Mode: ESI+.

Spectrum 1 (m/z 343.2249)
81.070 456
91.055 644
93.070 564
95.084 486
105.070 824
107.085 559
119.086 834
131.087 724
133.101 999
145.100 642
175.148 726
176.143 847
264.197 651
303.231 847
By mass alone: 133.101 C10H13+, 119.086 C9H11+, 107.085 C8H11+, 105.070 C8H9+, 93.070 C7H9+, 91.055 C7H7+, 81.070 C6H9+. Often a marker: 91.055 (benzyl or tropylium); isomers are possible. No confident formula. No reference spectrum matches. Retention 7.4 min.

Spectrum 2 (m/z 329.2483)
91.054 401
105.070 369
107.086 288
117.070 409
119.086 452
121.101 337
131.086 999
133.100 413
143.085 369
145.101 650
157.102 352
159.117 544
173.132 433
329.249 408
Likely the lipid FA 22:6 (C22H32O2, [M+H]+). Retention 7.4 min.
Annotated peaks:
- m/z 91.054 C7H7+
- m/z 105.070 C8H9+
- m/z 107.086 C8H11+
- m/z 117.070 C9H9+
- m/z 119.086 C9H11+
- m/z 121.101 C9H13+
- m/z 131.086 C10H11+
- m/z 143.085 C11H11+
- m/z 145.101 C11H13+
- m/z 157.102 C12H13+
- m/z 159.117 C12H15+
- m/z 173.132 C13H17+
- m/z 329.249 C22H33O2+ precursor

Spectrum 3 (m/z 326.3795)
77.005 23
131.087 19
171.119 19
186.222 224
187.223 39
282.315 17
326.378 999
Tentatively Didecyl-dimethylammonium, CCCCCCCCCC[N+](C)(C)CCCCCCCCCC or a related isomer (C22H48N, [M]+). Retention 7.8 min.
Possible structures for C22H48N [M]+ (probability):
- 0.62 Didecyl-dimethylammonium, CCCCCCCCCC[N+](C)(C)CCCCCCCCCC
- 0.38 not listed
Annotated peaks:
- m/z 186.222 C12H28N+
- m/z 282.315 C19H40N+
- m/z 326.378 C22H48N+ precursor

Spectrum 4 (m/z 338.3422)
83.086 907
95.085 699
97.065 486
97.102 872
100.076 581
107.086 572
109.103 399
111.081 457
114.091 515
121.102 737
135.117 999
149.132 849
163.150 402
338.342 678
C22H44NO+; most likely C22H43NO as [M+H]+. No structure assigned. Class: Fatty Acyls. Retention 10.2 min.
Annotated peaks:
- m/z 83.086 C6H11+
- m/z 95.085 C7H11+
- m/z 97.065 C6H9O+
- m/z 97.102 C7H13+
- m/z 100.076 C5H10NO+
- m/z 107.086 C8H11+
- m/z 111.081 C7H11O+
- m/z 114.091 C6H12NO+
- m/z 121.102 C9H13+
- m/z 135.117 C10H15+
- m/z 149.132 C11H17+
- m/z 338.342 C22H44NO+ precursor

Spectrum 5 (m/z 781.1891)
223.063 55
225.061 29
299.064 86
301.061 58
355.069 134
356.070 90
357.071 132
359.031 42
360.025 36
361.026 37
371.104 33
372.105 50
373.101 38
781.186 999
Likely siloxane background ion. This scan alone may not settle the call. Retention 10.4 min.

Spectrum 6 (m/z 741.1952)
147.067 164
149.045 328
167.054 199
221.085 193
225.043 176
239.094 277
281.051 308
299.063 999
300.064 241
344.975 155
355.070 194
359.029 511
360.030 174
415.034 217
By mass alone: 149.045 C5H9O5+, 147.067 C7H7N4+. No confident formula. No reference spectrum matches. Retention 10.5 min.

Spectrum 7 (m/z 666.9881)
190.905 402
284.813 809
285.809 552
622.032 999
Likely inorganic or metal-containing ion. Retention 10.5 min.

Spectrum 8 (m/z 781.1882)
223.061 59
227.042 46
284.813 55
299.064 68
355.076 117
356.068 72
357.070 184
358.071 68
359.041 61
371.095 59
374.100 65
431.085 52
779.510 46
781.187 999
Likely siloxane background ion. This scan alone may not settle the call. Retention 10.6 min.

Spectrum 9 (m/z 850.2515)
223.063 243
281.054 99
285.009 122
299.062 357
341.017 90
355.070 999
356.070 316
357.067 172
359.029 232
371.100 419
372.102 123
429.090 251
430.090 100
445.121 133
Likely siloxane background ion. Retention 10.9 min.

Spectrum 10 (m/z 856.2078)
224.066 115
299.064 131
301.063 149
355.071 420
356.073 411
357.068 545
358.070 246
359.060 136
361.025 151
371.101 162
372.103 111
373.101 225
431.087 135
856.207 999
No confident formula. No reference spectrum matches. Retention 10.9 min.

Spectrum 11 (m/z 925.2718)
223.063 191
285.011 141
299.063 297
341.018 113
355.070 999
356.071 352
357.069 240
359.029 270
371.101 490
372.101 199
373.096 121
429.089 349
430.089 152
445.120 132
Likely siloxane background ion. Retention 11.3 min.

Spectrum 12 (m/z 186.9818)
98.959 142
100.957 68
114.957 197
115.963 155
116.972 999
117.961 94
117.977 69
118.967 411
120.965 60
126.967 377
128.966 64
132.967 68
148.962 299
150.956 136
Likely inorganic or metal-containing ion. Retention 11.8 min.

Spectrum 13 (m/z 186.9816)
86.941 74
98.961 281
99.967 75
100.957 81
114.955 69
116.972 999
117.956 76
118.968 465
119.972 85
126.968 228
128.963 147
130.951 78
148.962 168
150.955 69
Likely inorganic or metal-containing ion. Retention 12.0 min.

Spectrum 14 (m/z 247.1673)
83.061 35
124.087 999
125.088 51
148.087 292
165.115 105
Ion formula probably C12H19N6+. Retention 12.9 min.
Annotated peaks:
- m/z 124.087 C6H10N3+
- m/z 148.087 C8H10N3+

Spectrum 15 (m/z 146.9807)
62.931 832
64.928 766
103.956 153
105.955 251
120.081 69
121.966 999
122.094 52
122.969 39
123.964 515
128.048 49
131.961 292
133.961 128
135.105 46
Likely inorganic or metal-containing ion. Retention 13.1 min.

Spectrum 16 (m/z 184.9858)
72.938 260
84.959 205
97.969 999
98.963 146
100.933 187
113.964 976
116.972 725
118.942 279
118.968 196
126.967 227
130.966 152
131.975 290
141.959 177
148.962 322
Likely inorganic or metal-containing ion. Retention 13.2 min.

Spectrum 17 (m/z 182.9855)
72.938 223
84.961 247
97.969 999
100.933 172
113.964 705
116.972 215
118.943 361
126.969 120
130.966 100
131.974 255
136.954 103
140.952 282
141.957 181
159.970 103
Likely inorganic or metal-containing ion. Retention 13.3 min.

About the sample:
Species: Homo sapiens
MS platform: maXis
Mdd onset: After HIV
Clinical group: HIV+, Lifetime MDD
Material: blood plasma
Dataset: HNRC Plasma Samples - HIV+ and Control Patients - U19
Tags: U19, HIV, Depression, Human, Plasma, HNRC
MassIVE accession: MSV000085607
